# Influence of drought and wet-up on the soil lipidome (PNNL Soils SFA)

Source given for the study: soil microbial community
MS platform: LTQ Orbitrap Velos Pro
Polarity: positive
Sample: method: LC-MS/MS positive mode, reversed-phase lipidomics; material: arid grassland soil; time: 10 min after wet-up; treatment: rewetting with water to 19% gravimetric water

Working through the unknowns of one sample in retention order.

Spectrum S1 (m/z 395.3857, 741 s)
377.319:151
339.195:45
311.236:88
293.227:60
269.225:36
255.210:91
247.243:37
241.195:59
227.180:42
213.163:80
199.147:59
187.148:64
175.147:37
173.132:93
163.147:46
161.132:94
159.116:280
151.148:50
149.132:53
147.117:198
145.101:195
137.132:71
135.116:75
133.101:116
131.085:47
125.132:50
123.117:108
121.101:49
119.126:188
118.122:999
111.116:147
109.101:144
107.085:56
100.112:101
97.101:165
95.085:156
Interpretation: Low-mass fragments fit 173.132 C13H17+, 161.132 C12H17+, 159.116 C12H15+, 149.132 C11H17+, 147.117 C11H15+, 145.101 C11H13+, 137.132 C10H17+, 135.116 C10H15+, 133.101 C10H13+, 123.117 C9H15+, 118.122 C6H16NO+, 111.116 C8H15+, 109.101 C8H13+, 107.085 C8H11+, 100.112 C6H14N+, 97.101 C7H13+, 95.085 C7H11+.

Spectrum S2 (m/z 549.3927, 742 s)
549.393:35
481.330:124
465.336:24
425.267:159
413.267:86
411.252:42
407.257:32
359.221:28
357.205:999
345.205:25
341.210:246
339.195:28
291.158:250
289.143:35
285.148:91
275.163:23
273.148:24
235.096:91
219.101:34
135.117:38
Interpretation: Ion formula probably C36H53O4+. Class: Prenol lipids.
Peak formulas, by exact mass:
549.393 precursor
481.330 C31H45O4+ (C5H8 lost)
425.267 C27H37O4+
413.267 C26H37O4+
411.252 C26H35O4+
357.205 C22H29O4+
341.210 C22H29O3+
291.158 C17H23O4+
285.148 C18H21O3+
235.096 C13H15O4+

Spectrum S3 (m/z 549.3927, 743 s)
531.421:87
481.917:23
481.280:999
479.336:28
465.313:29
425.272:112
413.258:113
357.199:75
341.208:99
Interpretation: Ion formula probably C36H53O4+. This scan alone may not settle the call. Much of the strong signal is not assigned to this ion.

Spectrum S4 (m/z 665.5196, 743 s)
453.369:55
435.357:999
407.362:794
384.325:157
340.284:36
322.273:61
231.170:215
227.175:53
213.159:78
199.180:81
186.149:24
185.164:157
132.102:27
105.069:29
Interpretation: Ion C37H69N4O6+, likely [M+H]+ of C37H68N4O6; structure open.
Peak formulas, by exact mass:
453.369 C26H49N2O4+
435.357 C26H47N2O3+
407.362 C25H47N2O2+
384.325 C26H42NO+
322.273 C20H36NO2+
231.170 C11H23N2O3+
227.175 C12H23N2O2+
213.159 C11H21N2O2+
199.180 C11H23N2O+
185.164 C10H21N2O+

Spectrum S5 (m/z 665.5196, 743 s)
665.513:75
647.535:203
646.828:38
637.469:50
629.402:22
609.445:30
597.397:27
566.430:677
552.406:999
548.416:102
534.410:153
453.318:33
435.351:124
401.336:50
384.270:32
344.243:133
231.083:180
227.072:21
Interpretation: Ion formula probably C37H69N4O6+. This scan alone may not settle the call.

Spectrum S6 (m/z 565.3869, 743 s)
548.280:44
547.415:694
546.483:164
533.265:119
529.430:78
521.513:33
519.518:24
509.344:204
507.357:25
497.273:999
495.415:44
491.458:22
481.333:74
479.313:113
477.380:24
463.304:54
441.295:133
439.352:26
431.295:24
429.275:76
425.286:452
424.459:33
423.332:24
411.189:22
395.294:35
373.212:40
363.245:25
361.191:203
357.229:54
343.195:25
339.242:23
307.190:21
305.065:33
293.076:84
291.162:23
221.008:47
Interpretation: Ion formula probably C36H53O5+. This scan alone may not settle the call. Much of the strong signal is not assigned to this ion.

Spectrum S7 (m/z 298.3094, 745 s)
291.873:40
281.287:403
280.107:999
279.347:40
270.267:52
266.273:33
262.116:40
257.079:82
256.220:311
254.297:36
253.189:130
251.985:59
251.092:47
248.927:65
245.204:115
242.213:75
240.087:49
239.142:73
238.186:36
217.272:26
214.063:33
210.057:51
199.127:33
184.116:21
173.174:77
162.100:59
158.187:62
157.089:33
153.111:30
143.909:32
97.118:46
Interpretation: Ion formula probably C19H40NO+.

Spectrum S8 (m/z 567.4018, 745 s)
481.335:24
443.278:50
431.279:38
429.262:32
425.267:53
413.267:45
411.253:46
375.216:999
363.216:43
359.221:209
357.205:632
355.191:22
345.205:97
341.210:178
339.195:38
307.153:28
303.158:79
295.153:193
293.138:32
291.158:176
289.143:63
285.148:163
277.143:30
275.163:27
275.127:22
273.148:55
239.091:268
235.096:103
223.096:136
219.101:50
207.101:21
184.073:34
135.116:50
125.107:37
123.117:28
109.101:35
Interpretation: Ion C36H55O5+, likely [M+H]+ of C36H54O5; structure open. Class: Prenol lipids.
Chance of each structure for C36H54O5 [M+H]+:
6% CCC(C)C(=O)C12C(=O)C3(CC=C(C)CCC=C(C)C)CC(CC(C(C)(C)O)C(CC=C(C)C)(C3=O)C1=O)C2(C)C
4% CCC(C)C(=O)C1C(=O)C2(CC=C(C)C)OC(=O)C(CC=C(C)CCC=C(C)C)(CC(CC=C(C)C)C1(C)C)C2=O
90% other
Peak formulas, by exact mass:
443.278 C27H39O5+
425.267 C27H37O4+
413.267 C26H37O4+
411.253 C26H35O4+
375.216 C22H31O5+
363.216 C21H31O5+
359.221 C22H31O4+
357.205 C22H29O4+
345.205 C21H29O4+
341.210 C22H29O3+
303.158 C18H23O4+
295.153 C16H23O5+
291.158 C17H23O4+
289.143 C17H21O4+
285.148 C18H21O3+
273.148 C17H21O3+
239.091 C12H15O5+
235.096 C13H15O4+
223.096 C12H15O4+
219.101 C13H15O3+
135.116 C10H15+

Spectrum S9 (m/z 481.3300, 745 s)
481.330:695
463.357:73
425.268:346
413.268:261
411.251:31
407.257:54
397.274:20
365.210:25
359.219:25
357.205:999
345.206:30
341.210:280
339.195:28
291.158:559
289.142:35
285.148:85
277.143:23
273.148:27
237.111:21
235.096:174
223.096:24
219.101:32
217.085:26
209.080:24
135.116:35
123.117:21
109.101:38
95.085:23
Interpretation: Ion formula probably C31H45O4+.
Peak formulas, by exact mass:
481.330 precursor
425.268 C27H37O4+ (C4H8 lost)
413.268 C26H37O4+ (C5H8 lost)
407.257 C27H35O3+ (C4H10O lost)
357.205 C22H29O4+
341.210 C22H29O3+
291.158 C17H23O4+
285.148 C18H21O3+
235.096 C13H15O4+

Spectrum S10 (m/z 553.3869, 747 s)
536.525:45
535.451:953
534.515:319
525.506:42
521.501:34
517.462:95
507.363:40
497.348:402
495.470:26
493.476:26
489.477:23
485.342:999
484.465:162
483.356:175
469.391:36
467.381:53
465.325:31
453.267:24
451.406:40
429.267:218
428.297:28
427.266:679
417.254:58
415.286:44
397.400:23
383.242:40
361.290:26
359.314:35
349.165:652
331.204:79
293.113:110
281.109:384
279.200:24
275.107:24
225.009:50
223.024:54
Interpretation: Composition C35H53O5+; not identified further. This scan alone may not settle the call. Much of the strong signal is not assigned to this ion.

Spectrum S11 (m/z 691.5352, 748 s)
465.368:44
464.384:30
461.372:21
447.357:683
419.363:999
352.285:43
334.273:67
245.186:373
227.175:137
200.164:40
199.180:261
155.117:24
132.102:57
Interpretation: Ion formula probably C39H71N4O6+.
Peak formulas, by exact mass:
465.368 C27H49N2O4+
447.357 C27H47N2O3+
419.363 C26H47N2O2+
352.285 C21H38NO3+
334.273 C21H36NO2+
245.186 C12H25N2O3+
227.175 C12H23N2O2+
199.180 C11H23N2O+
132.102 C6H14NO2+

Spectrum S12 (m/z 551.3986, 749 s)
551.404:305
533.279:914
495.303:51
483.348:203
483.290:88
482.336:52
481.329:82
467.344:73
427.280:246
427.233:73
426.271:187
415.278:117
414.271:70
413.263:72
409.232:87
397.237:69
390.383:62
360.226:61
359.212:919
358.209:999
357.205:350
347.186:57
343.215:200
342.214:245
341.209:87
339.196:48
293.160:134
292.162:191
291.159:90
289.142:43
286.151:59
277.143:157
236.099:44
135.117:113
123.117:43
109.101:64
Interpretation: Ion formula probably C36H53O4+. The selected precursor is its M+2 isotope peak.

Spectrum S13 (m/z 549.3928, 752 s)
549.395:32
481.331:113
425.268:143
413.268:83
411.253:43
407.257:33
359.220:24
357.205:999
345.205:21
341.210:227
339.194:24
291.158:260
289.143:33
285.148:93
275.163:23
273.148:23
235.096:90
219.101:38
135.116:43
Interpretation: Ion formula probably C36H53O4+. Class: Prenol lipids.
Peak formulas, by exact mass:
549.395 precursor
481.331 C31H45O4+ (C5H8 lost)
425.268 C27H37O4+
413.268 C26H37O4+
411.253 C26H35O4+
357.205 C22H29O4+
341.210 C22H29O3+
291.158 C17H23O4+
285.148 C18H21O3+
235.096 C13H15O4+
135.116 C10H15+

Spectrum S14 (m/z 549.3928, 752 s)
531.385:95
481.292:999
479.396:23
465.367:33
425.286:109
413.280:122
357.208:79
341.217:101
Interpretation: Ion formula probably C36H53O4+. This scan alone may not settle the call. Much of the strong signal is not assigned to this ion.

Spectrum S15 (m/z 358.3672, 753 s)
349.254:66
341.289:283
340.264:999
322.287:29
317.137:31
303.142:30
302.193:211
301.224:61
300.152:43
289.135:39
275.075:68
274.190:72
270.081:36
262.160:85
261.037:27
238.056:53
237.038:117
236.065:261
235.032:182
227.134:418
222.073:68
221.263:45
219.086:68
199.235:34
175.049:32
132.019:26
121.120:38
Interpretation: Ion formula probably C22H48NO2+.

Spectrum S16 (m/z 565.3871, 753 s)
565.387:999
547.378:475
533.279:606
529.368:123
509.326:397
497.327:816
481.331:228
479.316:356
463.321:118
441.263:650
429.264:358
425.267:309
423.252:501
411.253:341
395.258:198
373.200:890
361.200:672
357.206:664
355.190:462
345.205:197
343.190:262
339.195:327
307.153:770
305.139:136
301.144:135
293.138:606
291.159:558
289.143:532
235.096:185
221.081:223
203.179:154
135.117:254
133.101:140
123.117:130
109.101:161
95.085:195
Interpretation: Ion C36H53O5+, likely [M+H]+ of C36H52O5; structure open. Class: Prenol lipids.
Chance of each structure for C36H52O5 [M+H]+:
10% CCC(C)C(=O)C12C(=O)C3=C(OC(C)(C)C4OC34)C(CC=C(C)C)(CC(CC=C(C)C)C1(C)CCC=C(C)C)C2=O (in silico)
4% CCC(C)C(=O)C12C(=O)C3(CC=C(C)CCC=C(C)C)CC(C(C4OC4(C)C)C(CC=C(C)C)(C3=O)C1=O)C2(C)C
86% other
Peak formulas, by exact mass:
565.387 precursor
547.378 C36H51O4+ (H2O lost)
529.368 C36H49O3+ (2 H2O lost)
509.326 C32H45O5+ (C4H8 lost)
497.327 C31H45O5+ (C5H8 lost)
481.331 C31H45O4+ (C5H8O lost)
479.316 C31H43O4+ (C5H10O lost)
463.321 C31H43O3+
441.263 C27H37O5+
429.264 C26H37O5+
425.267 C27H37O4+
423.252 C27H35O4+
411.253 C26H35O4+
395.258 C26H35O3+
373.200 C22H29O5+
361.200 C21H29O5+
357.206 C22H29O4+
355.190 C22H27O4+
345.205 C21H29O4+
343.190 C21H27O4+
339.195 C22H27O3+
307.153 C17H23O5+
301.144 C18H21O4+
293.138 C16H21O5+
291.159 C17H23O4+
289.143 C17H21O4+
235.096 C13H15O4+
221.081 C12H13O4+
203.179 C15H23+
135.117 C10H15+
133.101 C10H13+
123.117 C9H15+
109.101 C8H13+
95.085 C7H11+
